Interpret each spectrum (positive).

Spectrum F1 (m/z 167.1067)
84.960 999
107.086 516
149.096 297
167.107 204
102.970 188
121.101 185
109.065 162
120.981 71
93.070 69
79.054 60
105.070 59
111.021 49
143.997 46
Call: The ion is C10H15O2+. Possibly formed in the source. Eluted at 4.6 min.

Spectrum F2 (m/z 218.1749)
218.175 999 precursor
183.102 512
200.164 247 C11H22NO2+
165.091 168
140.143 144 C9H18N+
99.044 124 C5H7O2+
90.055 90 C3H8NO2+
155.107 77 C9H15O2+
102.055 60 C4H8NO2+
137.096 47 C9H13O+
123.080 47 C8H11O+
111.117 42 C8H15+
127.075 37
81.070 34 C6H9+
84.044 33 C4H6NO+
95.086 29 C7H11+
125.060 26
93.070 26 C7H9+
119.086 24 C9H11+
201.113 22
141.091 22 C8H13O2+
97.101 22 C7H13+
Call: C11H24NO3+; most likely C11H23NO3 as [M+H]+. No structure assigned. Eluted at 2.8 min.

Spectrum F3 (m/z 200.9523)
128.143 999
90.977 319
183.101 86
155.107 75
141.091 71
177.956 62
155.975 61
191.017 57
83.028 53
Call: Unassigned. Eluted at 0.6 min.

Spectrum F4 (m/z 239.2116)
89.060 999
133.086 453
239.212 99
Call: Unknown. Eluted at 2.3 min.

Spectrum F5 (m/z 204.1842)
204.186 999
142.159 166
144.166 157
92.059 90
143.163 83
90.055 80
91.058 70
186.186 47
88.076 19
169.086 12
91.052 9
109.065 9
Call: Small ions: 142.159 C9H20N+. Eluted at 4.8 min.

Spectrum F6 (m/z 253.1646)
89.060 999 C4H9O2+
103.075 861 C5H11O2+ from *CCOCCOC
133.086 461 C6H13O3+
197.117 257
147.102 196 C7H15O3+ from *CCOCCOCCOC
236.121 163
103.039 113 C4H7O3+
208.127 100
141.055 99
104.042 88
87.044 83 C4H7O2+
253.164 68 precursor
179.107 68
134.089 64
148.069 58
177.113 56 C8H17O4+
132.073 46
121.086 43 C5H13O3+
193.086 43
Call: Likely 2,5,8,11,14-Pentaoxahexadecan-16-ol, COCCOCCOCCOCCOCCO (C11H24O6, [M+H]+). Likely class: Organooxygen compounds. Eluted at 3.0 min.
Possible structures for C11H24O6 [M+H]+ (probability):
- 81% 2,5,8,11,14-Pentaoxahexadecan-16-ol, COCCOCCOCCOCCOCCO
- 19% something else

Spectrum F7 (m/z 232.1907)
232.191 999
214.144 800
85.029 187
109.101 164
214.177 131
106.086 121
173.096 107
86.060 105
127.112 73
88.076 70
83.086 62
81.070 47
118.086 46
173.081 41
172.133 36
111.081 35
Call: C12H26NO3+; most likely C12H25NO3 as [M+H]+. No structure assigned. Eluted at 0.7 min.

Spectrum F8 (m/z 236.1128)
159.065 999 C7H11O4+
200.164 437
176.120 207
140.143 197
102.055 62
90.055 58
101.060 52 C5H9O2+
84.044 50
Call: Tentatively triacetin, CC(=O)OCC(COC(C)=O)OC(C)=O or a related isomer (C9H14O6, [M+NH4]+). Eluted at 4.9 min.
Possible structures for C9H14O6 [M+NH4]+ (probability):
- 43% triacetin, CC(=O)OCC(COC(C)=O)OC(C)=O
- 3% dimethyl 3-acetyloxypentanedioate, COC(=O)CC(CC(=O)OC)OC(C)=O
- 54% something else

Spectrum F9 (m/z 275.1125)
159.065 999 C7H11O4+
239.027 430
217.045 97
117.055 88 C5H9O3+
80.948 75
257.231 63
213.047 59
Call: Ion formula probably C12H19O7+. The call may need more than this one scan. Eluted at 4.5 min.

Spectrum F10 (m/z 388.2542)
87.044 999 C4H7O2+
89.060 395 C4H9O2+
131.070 321 C6H11O3+
133.086 274 C6H13O3+
175.096 134 C8H15O4+
219.123 66
177.112 62 C8H17O4+
339.201 48 C15H31O8+
163.096 45 C7H15O4+
103.075 40 C5H11O2+
Call: Tentatively COC(COCCOCCOCCOCCOCCOCCO)OC or a related isomer (C16H34O9, [M+NH4]+). Likely class: Organooxygen compounds. Eluted at 4.1 min.
Possible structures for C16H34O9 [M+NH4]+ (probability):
- 30% Octaethylene glycol, OCCOCCOCCOCCOCCOCCOCCOCCO
- 15% COC(COCCOCCOCCOCCOCCOCCO)OC
- 55% something else

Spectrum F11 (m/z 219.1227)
89.060 999 C4H9O2+
113.060 985 C6H9O2+
133.086 424 C6H13O3+
219.123 218 precursor
184.105 171
87.044 119 C4H7O2+
82.945 81
166.094 49
203.143 48
99.044 41 C5H7O2+
Call: C10H19O5+; most likely C10H18O5 as [M+H]+. No structure assigned. Eluted at 2.9 min.

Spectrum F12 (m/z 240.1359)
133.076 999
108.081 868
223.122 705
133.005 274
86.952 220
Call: The ion is C11H23KNO2+. This ion alone may not settle the call. Eluted at 4.7 min.

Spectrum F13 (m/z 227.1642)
109.101 999 C8H13+
90.977 515
151.112 459 C10H15O+
209.154 345 C13H21O2+
123.080 338 C8H11O+
127.112 228 C8H15O+
99.080 207 C6H11O+
99.044 182 C5H7O2+
121.101 171 C9H13+
191.143 165 C13H19O+
169.123 145 C10H17O2+
127.075 144 C7H11O2+
107.086 136 C8H11+
133.101 129 C10H13+
173.132 124 C13H17+
149.133 123 C11H17+
93.070 115 C7H9+
95.086 98 C7H11+
125.096 88 C8H13O+
149.096 81 C10H13O+
81.070 75 C6H9+
167.107 73 C10H15O2+
Call: C13H23O3+; most likely C13H22O3 as [M+H]+. No structure assigned. Eluted at 4.6 min.
Possible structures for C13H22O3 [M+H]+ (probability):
- 19% 6,6-dimethyl-2,5,10-undecanetrione, CC(=O)CCCC(C)(C)C(=O)CCC(C)=O
- 81% something else

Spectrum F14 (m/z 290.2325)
290.233 999 precursor
272.222 143 C15H30NO3+
227.164 133 C13H23O3+
195.102 128
137.060 105 C8H9O2+
95.086 105 C7H11+
106.086 104
213.112 91
127.112 70 C8H15O+
109.101 70 C8H13+
209.154 68 C13H21O2+
88.076 68
167.107 52
177.091 45
151.112 37 C10H15O+
97.065 32 C6H9O+
81.070 30 C6H9+
109.065 29 C7H9O+
135.080 29 C9H11O+
123.080 28 C8H11O+
93.070 28 C7H9+
107.085 25 C8H11+
Call: Ion formula probably C15H32NO4+. Eluted at 4.6 min.

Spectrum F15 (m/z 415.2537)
89.060 999 C4H9O2+ from *CCOCCO
133.086 497 C6H13O3+ from *CCOCCOCCO
351.178 212
383.204 187
177.112 98 C8H17O4+ from *CCOCCOCCOCCO
87.044 59 C4H7O2+
309.166 48
281.137 42
Call: Likely Nonaethylene glycol, OCCOCCOCCOCCOCCOCCOCCOCCOCCO (C18H38O10, [M+H]+). Likely class: Organooxygen compounds. Eluted at 3.7 min.
Possible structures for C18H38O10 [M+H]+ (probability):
- 89% Nonaethylene glycol, OCCOCCOCCOCCOCCOCCOCCOCCOCCO
- 11% something else

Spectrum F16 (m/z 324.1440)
279.086 999 C14H15O6+
219.066 190 C12H11O4+
111.044 155 C6H7O2+
261.076 97 C14H13O5+
221.045 95 C11H9O5+
191.070 55 C11H11O3+
Call: Ion formula probably C16H22NO6+. Eluted at 3.2 min.

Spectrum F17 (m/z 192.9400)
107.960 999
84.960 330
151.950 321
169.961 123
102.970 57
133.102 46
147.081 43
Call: Likely inorganic or metal-containing ion. Eluted at 0.6 min.

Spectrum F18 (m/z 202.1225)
202.123 999 precursor
167.107 739
149.096 271 C10H13O+
174.091 259 C11H12NO+
107.086 211 C8H11+
121.101 111 C9H13+
185.117 82
109.065 58 C7H9O+
139.112 49
Call: The ion is C13H16NO+. Eluted at 4.4 min.
Possible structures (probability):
- 34% 6-ethoxy-2,4-dimethylquinoline, CCOc1ccc2nc(C)cc(C)c2c1 as [M+H]+
- 4% 6-ethoxy-1,2-dimethylquinolin-1-ium, CCOc1ccc2c(ccc(C)[n+]2C)c1 as [M]+
- 62% something else

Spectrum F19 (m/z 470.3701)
453.344 999 C24H45N4O4+
435.333 270 C24H43N4O3+
209.165 185 C12H21N2O+
210.149 180 C12H20NO2+
100.112 152 C6H14N+
336.228 71
226.192 62 C12H24N3O+
Call: Tentatively O=C1CCCCC(=O)NCCCCCCNC(=O)CCCCC(=O)NCCCCCCN1 (C24H44N4O4, [M+NH4]+). Likely class: Lactams. Eluted at 4.5 min.
Possible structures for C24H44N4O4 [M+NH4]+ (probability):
- 68% O=C1CCCCC(=O)NCCCCCCNC(=O)CCCCC(=O)NCCCCCCN1
- 32% something else

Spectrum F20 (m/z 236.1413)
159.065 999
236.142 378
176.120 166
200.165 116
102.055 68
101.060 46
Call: Ion formula probably C11H23ClNO2+. The call may need more than this one scan. Much of the strong signal is not assigned to this ion. Eluted at 5.0 min.

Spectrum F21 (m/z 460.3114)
103.039 999 C4H7O3+
89.060 899 C4H9O2+
133.086 754 C6H13O3+
415.253 356 C18H39O10+
177.112 241 C8H17O4+
87.044 137 C4H7O2+
147.065 111 C6H11O4+
460.310 99 precursor
131.070 90 C6H11O3+
103.075 87 C5H11O2+
314.831 81
235.118 59 C10H19O6+
443.213 42
Call: Tentatively PEG-10EO, CCOCCOCCOCCOCCOCCOCCOCCOCCOCCO (C20H42O10, [M+NH4]+). Likely class: Organooxygen compounds. Eluted at 3.7 min.
Possible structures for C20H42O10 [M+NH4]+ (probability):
- 51% PEG-10EO, CCOCCOCCOCCOCCOCCOCCOCCOCCOCCO
- 49% something else

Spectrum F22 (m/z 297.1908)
103.075 999 C5H11O2+
89.060 939 C4H9O2+
133.086 475 C6H13O3+
103.039 263 C4H7O3+
147.102 213 C7H15O3+
104.043 157
280.149 137
87.044 102 C4H7O2+
177.112 95 C8H17O4+
90.063 81
88.048 56
131.071 51 C6H11O3+
178.116 45
Call: Tentatively hexaethylene glycol monomethyl ether, COCCOCCOCCOCCOCCOCCO (C13H28O7, [M+H]+). Likely class: Organooxygen compounds. Eluted at 3.6 min.
Possible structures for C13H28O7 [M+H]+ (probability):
- 53% hexaethylene glycol monomethyl ether, COCCOCCOCCOCCOCCOCCO
- 47% something else

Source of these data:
Source given for the study: Ocean Environmental Samples
Instrument: Q Exactive
Study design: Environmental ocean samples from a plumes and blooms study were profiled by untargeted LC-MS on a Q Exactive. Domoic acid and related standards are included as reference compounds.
This injection: method: Q Exactive LC-MS
Title: 220420 PlumesBlooms EnvMetabOrbi
Tags: Ocean
MassIVE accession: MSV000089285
